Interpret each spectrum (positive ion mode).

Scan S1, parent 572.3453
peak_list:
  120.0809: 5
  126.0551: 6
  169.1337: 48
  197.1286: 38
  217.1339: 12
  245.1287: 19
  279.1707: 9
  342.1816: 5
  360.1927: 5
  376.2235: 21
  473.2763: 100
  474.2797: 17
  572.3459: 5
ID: Tentatively CC(C)CC(NC(=O)C(Cc1ccccc1)NC(=O)C1CCCN1C(=O)C1CCCN1C(=O)C(N)C(C)C)C(=O)O or a related isomer (C30H45N5O6, [M+H]+). Confidence 0.56. tR 3.6 min.
Structure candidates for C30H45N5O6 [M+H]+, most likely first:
  CC(C)CC(NC(=O)C(Cc1ccccc1)NC(=O)C1CCCN1C(=O)C1CCCN1C(=O)C(N)C(C)C)C(=O)O, p=56%
  CCC(C)C(NC(=O)C(Cc1ccccc1)NC(=O)C1CCCN1C(=O)C1CCCN1C(=O)C(N)C(C)C)C(=O)O (in silico), p=5%
  none of these, p=39%
Peaks:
  126.0551: C6H8NO2+
  169.1337: C9H17N2O+
  197.1286: C10H17N2O2+
  217.1339: C13H17N2O+
  245.1287: C14H17N2O2+
  279.1707: C15H23N2O3+
  342.1816: C19H24N3O3+
  360.1927: C19H26N3O4+
  376.2235: C20H30N3O4+ (C10H16N2O2 lost)
  473.2763: C25H37N4O5+ (C5H9NO lost)
  572.3459: C30H46N5O6+ precursor

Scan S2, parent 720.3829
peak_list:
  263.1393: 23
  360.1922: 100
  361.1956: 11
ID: Ion formula probably C35H54N5O11+. Confidence 0.53. tR 3.7 min.
Peaks:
  263.1393: C14H19N2O3+
  360.1922: C19H26N3O4+

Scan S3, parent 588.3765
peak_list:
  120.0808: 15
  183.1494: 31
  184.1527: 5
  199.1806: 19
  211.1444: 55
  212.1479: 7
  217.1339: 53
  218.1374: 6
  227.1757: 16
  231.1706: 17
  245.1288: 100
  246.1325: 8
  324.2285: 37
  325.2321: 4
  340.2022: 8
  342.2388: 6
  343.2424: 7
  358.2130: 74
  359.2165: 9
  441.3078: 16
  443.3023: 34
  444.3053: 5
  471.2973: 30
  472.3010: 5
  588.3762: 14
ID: Tentatively CCC(C)C(NC(=O)C1CCCN1C(=O)C(N)Cc1ccccc1)C(=O)NC(CC(C)C)C(=O)NC(C(=O)O)C(C)C or a related isomer (C31H49N5O6, [M+H]+). Likely class: Polypeptides. Confidence 0.52. tR 3.9 min.
Structure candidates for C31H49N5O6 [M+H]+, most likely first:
  CCC(C)C(NC(=O)C(NC(=O)C1CCCN1C(=O)C(N)Cc1ccccc1)C(C)CC)C(=O)NC(C(=O)O)C(C)C, p=15%
  CCC(C)C(NC(=O)C1CCCN1C(=O)C(N)Cc1ccccc1)C(=O)NC(CC(C)C)C(=O)NC(C(=O)O)C(C)C, p=4%
  none of these, p=81%
Peaks:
  183.1494: C10H19N2O+
  199.1806: C11H23N2O+
  211.1444: C11H19N2O2+
  217.1339: C13H17N2O+
  227.1757: C12H23N2O2+
  231.1706: C11H23N2O3+
  245.1288: C14H17N2O2+
  324.2285: C17H30N3O3+
  340.2022: C20H26N3O2+
  342.2388: C17H32N3O4+
  358.2130: C20H28N3O3+
  441.3078: C22H41N4O5+ (C9H9NO lost)
  443.3023: C25H39N4O3+ (C6H11NO3 lost)
  471.2973: C26H39N4O4+ (C5H11NO2 lost)
  588.3762: C31H50N5O6+ precursor

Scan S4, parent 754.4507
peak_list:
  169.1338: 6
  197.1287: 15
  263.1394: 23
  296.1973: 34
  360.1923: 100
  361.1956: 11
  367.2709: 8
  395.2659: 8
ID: C39H60N7O8+; most likely C39H59N7O8 as [M+H]+. No structure assigned. Confidence 0.88. tR 3.7 min.
Structure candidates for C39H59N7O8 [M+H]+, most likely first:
  CC(C)C(N)C(=O)N1CCCC1C(=O)NC(C(=O)NC(C(=O)N1CCCC1C(=O)N1CCCC1C(=O)NC(Cc1ccccc1)C(=O)O)C(C)C)C(C)C (in silico), p=12%
  none of these, p=88%
Peaks:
  169.1338: C9H17N2O+
  197.1287: C10H17N2O2+
  263.1394: C14H19N2O3+
  296.1973: C15H26N3O3+
  367.2709: C19H35N4O3+

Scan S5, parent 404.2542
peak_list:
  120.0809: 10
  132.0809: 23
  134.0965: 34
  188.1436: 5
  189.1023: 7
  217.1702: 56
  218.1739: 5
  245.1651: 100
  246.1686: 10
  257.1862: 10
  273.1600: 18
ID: C22H34N3O4+; most likely C22H33N3O4 as [M+H]+. No structure assigned. Confidence 0.88. tR 4.5 min.
Peaks:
  132.0809: C9H10N+
  134.0965: C9H12N+
  188.1436: C13H18N+
  189.1023: C11H13N2O+
  217.1702: C14H21N2+ (C8H13NO4 lost)
  245.1651: C15H21N2O+ (C7H13NO3 lost)
  257.1862: C13H25N2O3+ (C9H9NO lost)
  273.1600: C16H21N2O2+ (C6H13NO2 lost)

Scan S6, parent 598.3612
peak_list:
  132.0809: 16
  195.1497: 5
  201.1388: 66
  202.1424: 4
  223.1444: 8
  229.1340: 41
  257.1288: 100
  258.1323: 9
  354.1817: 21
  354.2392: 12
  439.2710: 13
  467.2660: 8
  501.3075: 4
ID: C32H48N5O6+; most likely C32H47N5O6 as [M+H]+. No structure assigned. Likely class: Carboxylic acids and derivatives. Confidence 0.79. tR 4.2 min.
Peaks:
  132.0809: C9H10N+
  195.1497: C11H19N2O+
  201.1388: C13H17N2+
  223.1444: C12H19N2O2+
  229.1340: C14H17N2O+
  257.1288: C15H17N2O2+
  354.1817: C20H24N3O3+
  354.2392: C18H32N3O4+
  439.2710: C25H35N4O3+ (C7H13NO3 lost)
  467.2660: C26H35N4O4+ (C6H13NO2 lost)
  501.3075: C27H41N4O5+ (C5H7NO lost)

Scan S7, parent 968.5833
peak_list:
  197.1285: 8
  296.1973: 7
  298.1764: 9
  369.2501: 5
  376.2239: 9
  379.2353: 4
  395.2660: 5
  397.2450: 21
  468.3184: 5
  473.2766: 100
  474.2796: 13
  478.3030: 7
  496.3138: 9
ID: Tentatively CC(C)CC(NC(=O)C(Cc1ccccc1)NC(=O)C1CCCN1C(=O)C1CCCN1C(=O)C(NC(=O)C(NC(=O)C(NC(=O)C1CCCN1C(=O)C(N)C(C)O)C(C)C)C(C)C)C(C)C)C(=O)O or a related isomer (C49H77N9O11, [M+H]+). Likely class: Polypeptides. Confidence 0.51. tR 4.3 min.
Structure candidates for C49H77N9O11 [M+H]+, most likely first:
  CC(C)CC(NC(=O)C(Cc1ccccc1)NC(=O)C1CCCN1C(=O)C1CCCN1C(=O)C(NC(=O)C(NC(=O)C(NC(=O)C1CCCN1C(=O)C(N)C(C)O)C(C)C)C(C)C)C(C)C)C(=O)O, p=38%
  none of these, p=62%
Peaks:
  197.1285: C10H17N2O2+
  296.1973: C15H26N3O3+
  298.1764: C14H24N3O4+

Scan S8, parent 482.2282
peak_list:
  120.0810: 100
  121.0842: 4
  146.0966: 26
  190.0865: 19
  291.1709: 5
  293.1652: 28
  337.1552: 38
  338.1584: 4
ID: C26H32N3O6+; most likely C26H31N3O6 as [M+H]+. No structure assigned. Confidence 0.87. tR 5.0 min.
Peaks:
  146.0966: C10H12N+
  190.0865: C11H12NO2+
  291.1709: C16H23N2O3+ (C10H9NO3 lost)
  293.1652: C19H21N2O+ (C7H11NO5 lost)
  337.1552: C20H21N2O3+ (C6H11NO3 lost)

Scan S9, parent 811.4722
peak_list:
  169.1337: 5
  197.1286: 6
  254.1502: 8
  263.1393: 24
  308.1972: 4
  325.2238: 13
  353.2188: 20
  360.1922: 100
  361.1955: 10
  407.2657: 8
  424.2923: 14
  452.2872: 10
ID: Ion formula probably C41H63N8O9+. Confidence 0.76. tR 3.7 min.
Peaks:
  169.1337: C9H17N2O+
  197.1286: C10H17N2O2+
  254.1502: C12H20N3O3+
  263.1393: C14H19N2O3+
  308.1972: C16H26N3O3+
  325.2238: C16H29N4O3+

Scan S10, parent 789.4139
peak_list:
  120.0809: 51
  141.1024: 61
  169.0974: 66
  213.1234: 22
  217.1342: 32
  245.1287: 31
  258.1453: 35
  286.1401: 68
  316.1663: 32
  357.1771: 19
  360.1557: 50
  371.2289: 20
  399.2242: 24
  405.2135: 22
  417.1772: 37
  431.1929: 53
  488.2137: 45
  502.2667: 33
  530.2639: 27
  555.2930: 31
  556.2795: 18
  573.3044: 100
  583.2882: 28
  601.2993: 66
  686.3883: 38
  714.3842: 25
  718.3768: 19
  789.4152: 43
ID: Ion formula probably C37H57N8O11+. Confidence 0.65. tR 3.6 min.
Peaks:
  141.1024: C7H13N2O+
  169.0974: C8H13N2O2+
  213.1234: C10H17N2O3+
  217.1342: C13H17N2O+
  245.1287: C14H17N2O2+
  258.1453: C11H20N3O4+
  286.1401: C12H20N3O5+
  316.1663: C17H22N3O3+
  686.3883: C34H52N7O8+ (C3H5NO3 lost)
  714.3842: C35H52N7O9+ (C2H5NO2 lost)
  718.3768: C34H52N7O10+ (C3H5NO lost)
  789.4152: C37H57N8O11+ precursor

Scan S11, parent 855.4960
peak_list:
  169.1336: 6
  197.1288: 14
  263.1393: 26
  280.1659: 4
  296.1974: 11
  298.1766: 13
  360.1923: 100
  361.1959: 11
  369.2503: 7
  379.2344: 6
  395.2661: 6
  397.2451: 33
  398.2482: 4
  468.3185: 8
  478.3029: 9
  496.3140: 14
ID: Tentatively CC(C)C(NC(=O)C(NC(=O)C1CCCN1C(=O)C(N)C(C)O)C(C)C)C(=O)NC(C(=O)N1CCCC1C(=O)N1CCCC1C(=O)NC(Cc1ccccc1)C(=O)O)C(C)C or a related isomer (C43H66N8O10, [M+H]+). Likely class: Polypeptides. Confidence 0.62. tR 3.9 min.
Structure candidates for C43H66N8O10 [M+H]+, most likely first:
  CC(C)C(NC(=O)C(NC(=O)C1CCCN1C(=O)C(N)C(C)O)C(C)C)C(=O)NC(C(=O)N1CCCC1C(=O)N1CCCC1C(=O)NC(Cc1ccccc1)C(=O)O)C(C)C, p=62%
  none of these, p=38%
Peaks:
  169.1336: C9H17N2O+
  197.1288: C10H17N2O2+
  263.1393: C14H19N2O3+
  280.1659: C14H22N3O3+
  296.1974: C15H26N3O3+

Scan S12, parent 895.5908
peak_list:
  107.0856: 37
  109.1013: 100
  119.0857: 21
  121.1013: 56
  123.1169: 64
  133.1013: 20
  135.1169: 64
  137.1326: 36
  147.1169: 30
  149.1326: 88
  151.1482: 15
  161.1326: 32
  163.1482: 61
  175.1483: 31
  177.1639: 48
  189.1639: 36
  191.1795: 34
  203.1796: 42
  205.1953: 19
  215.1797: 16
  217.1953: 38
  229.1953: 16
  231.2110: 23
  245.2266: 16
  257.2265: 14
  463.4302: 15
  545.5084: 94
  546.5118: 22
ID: By mass alone: 163.1482 C12H19+, 161.1326 C12H17+, 151.1482 C11H19+, 149.1326 C11H17+, 147.1169 C11H15+, 137.1326 C10H17+, 135.1169 C10H15+, 133.1013 C10H13+, 123.1169 C9H15+, 121.1013 C9H13+, 119.0857 C9H11+, 109.1013 C8H13+, 107.0856 C8H11+. tR 6.1 min.

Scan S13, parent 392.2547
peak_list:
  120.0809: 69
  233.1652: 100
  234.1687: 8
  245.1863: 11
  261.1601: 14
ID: Tentatively Phe-Leu-Leu, CC(C)CC(NC(=O)C(CC(C)C)NC(=O)C(N)Cc1ccccc1)C(=O)O or a related isomer (C21H33N3O4, [M+H]+). Likely class: Polypeptides. Confidence 0.53. tR 4.0 min.
Structure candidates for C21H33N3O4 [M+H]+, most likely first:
  Phe-Leu-Leu, CC(C)CC(NC(=O)C(CC(C)C)NC(=O)C(N)Cc1ccccc1)C(=O)O, p=34%
  Phe-Leu-Ile, CCC(C)C(NC(=O)C(CC(C)C)NC(=O)C(N)Cc1ccccc1)C(=O)O, p=14%
  Phe-Ile-Leu, CCC(C)C(NC(=O)C(N)Cc1ccccc1)C(=O)NC(CC(C)C)C(=O)O, p=8%
  Phe-Ile-Ile, CCC(C)C(NC(=O)C(NC(=O)C(N)Cc1ccccc1)C(C)CC)C(=O)O, p=5%
  none of these, p=39%
Peaks:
  233.1652: C14H21N2O+ (C7H13NO3 lost)
  245.1863: C12H25N2O3+ (C9H9NO lost)
  261.1601: C15H21N2O2+ (C6H13NO2 lost)

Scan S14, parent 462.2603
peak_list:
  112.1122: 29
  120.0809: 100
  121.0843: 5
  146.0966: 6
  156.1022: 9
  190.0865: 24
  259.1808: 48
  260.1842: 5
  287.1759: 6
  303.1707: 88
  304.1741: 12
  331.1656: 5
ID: C24H36N3O6+; most likely C24H35N3O6 as [M+H]+. No structure assigned. Likely class: Carboxylic acids and derivatives. Confidence 0.87. tR 5.0 min.
Peaks:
  112.1122: C7H14N+
  146.0966: C10H12N+
  156.1022: C8H14NO2+
  190.0865: C11H12NO2+
  259.1808: C16H23N2O+
  287.1759: C17H23N2O2+ (C7H13NO4 lost)
  303.1707: C17H23N2O3+ (C7H13NO3 lost)
  331.1656: C18H23N2O4+ (C6H13NO2 lost)

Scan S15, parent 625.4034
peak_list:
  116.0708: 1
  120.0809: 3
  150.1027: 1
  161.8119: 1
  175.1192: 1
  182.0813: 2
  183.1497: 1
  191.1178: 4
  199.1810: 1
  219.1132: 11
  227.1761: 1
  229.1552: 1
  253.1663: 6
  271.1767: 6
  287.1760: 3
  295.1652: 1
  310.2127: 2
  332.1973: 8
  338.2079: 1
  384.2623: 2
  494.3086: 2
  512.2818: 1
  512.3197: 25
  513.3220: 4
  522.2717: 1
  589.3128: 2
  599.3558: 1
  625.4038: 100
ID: By mass alone: 150.1027 C8H12N3+, 116.0708 C5H10NO2+. tR 3.9 min.

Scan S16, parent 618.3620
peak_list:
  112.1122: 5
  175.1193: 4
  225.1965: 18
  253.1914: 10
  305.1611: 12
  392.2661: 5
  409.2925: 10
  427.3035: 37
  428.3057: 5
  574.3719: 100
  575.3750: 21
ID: C30H48N7O7+; most likely C30H47N7O7 as [M+H]+. No structure assigned. Confidence 0.70. tR 3.8 min.
Peaks:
  112.1122: C7H14N+
  175.1193: C6H15N4O2+
  225.1965: C13H25N2O+
  253.1914: C14H25N2O2+
  305.1611: C15H21N4O3+
  427.3035: C20H39N6O4+ (C10H9NO3 lost)
  574.3719: C29H48N7O5+ (CO2 lost)

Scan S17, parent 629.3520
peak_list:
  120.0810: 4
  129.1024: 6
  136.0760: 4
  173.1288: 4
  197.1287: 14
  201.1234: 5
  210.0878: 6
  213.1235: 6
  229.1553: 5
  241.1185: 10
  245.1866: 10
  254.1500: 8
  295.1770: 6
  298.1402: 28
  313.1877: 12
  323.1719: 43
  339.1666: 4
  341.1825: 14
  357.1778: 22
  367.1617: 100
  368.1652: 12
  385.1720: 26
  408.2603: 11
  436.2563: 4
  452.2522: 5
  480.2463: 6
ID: Ion formula probably C28H49N6O10+. Confidence 0.65. tR 3.6 min.
Peaks:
  136.0760: C8H10NO+
  173.1288: C8H17N2O2+
  197.1287: C10H17N2O2+
  201.1234: C9H17N2O3+
  210.0878: C9H12N3O3+
  213.1235: C10H17N2O3+
  229.1553: C11H21N2O3+
  241.1185: C11H17N2O4+
  245.1866: C12H25N2O3+
  254.1500: C12H20N3O3+
  295.1770: C14H23N4O3+
  298.1402: C13H20N3O5+
  313.1877: C14H25N4O4+
  323.1719: C15H23N4O4+
  341.1825: C15H25N4O5+
  357.1778: C15H25N4O6+
  367.1617: C16H23N4O6+
  385.1720: C16H25N4O7+
  480.2463: C22H34N5O7+ (C6H15NO3 lost)

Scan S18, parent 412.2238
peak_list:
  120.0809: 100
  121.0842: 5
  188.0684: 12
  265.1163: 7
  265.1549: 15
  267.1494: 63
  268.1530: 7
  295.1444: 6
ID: Likely Phe-Phe-Val, CC(C)C(NC(=O)C(Cc1ccccc1)NC(=O)C(N)Cc1ccccc1)C(=O)O or a close isomer (C23H29N3O4, [M+H]+). Confidence 0.73. tR 3.7 min.
Structure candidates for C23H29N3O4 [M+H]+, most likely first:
  Phe-Phe-Val, CC(C)C(NC(=O)C(Cc1ccccc1)NC(=O)C(N)Cc1ccccc1)C(=O)O, p=73%
  none of these, p=27%
Peaks:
  265.1549: C14H21N2O3+ (C9H9NO lost)
  267.1494: C17H19N2O+ (C6H11NO3 lost)
  295.1444: C18H19N2O2+ (C5H11NO2 lost)

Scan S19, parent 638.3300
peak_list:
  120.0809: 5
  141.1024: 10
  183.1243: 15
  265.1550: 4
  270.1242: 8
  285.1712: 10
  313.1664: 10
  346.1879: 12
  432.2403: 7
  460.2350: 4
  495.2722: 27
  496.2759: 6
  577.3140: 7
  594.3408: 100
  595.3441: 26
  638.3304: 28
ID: Ion formula probably C32H44N7O7+. Confidence 0.69. tR 3.9 min.
Peaks:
  141.1024: C7H13N2O+
  183.1243: C8H15N4O+
  265.1550: C14H21N2O3+
  270.1242: C15H16N3O2+
  285.1712: C16H21N4O+
  313.1664: C17H21N4O2+
  346.1879: C17H24N5O3+
  432.2403: C25H30N5O2+
  495.2722: C26H35N6O4+ (C6H9NO3 lost)
  577.3140: C31H41N6O5+ (CH3NO2 lost)
  594.3408: C31H44N7O5+ (CO2 lost)
  638.3304: C32H44N7O7+ precursor

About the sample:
Species: Variovorax sp. OK212
Mass spectrometer: Q Exactive
Medium: R2A
Method: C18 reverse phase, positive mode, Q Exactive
Strain: Variovorax sp. OK212
Extract: methanol-water (1:1)
Material: culture supernatant
Dataset: Populus trees 153 microbial isolates
Keywords: Populus tree, Plant-microbiome
